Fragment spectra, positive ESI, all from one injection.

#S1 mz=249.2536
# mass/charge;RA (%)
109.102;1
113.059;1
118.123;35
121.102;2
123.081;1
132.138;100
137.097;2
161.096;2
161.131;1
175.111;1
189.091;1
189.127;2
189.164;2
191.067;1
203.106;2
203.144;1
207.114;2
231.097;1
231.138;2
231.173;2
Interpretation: Fragments with one fitting formula: 132.138 C7H18NO+, 118.123 C6H16NO+. Observed at 33.9 min.

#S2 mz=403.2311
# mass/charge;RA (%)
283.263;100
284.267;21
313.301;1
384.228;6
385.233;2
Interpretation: Tentative composition C20H35O8+. This scan alone may not settle the call. Observed at 34.0 min.

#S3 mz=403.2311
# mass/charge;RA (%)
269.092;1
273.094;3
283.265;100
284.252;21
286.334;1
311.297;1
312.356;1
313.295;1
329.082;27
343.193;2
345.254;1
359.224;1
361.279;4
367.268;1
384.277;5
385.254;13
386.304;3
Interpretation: Tentative composition C20H35O8+. This scan alone may not settle the call. Observed at 34.0 min.

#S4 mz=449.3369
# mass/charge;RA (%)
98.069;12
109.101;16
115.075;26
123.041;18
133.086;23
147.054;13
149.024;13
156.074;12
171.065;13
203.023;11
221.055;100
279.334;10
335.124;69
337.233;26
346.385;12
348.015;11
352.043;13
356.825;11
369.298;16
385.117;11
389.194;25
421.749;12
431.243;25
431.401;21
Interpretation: Tentative composition C26H45N2O4+. Observed at 34.0 min.

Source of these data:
Instrument: LTQ Velos ETD
Method: LC-MS/MS lipidomics positive mode
Run type: pooled QC
Project: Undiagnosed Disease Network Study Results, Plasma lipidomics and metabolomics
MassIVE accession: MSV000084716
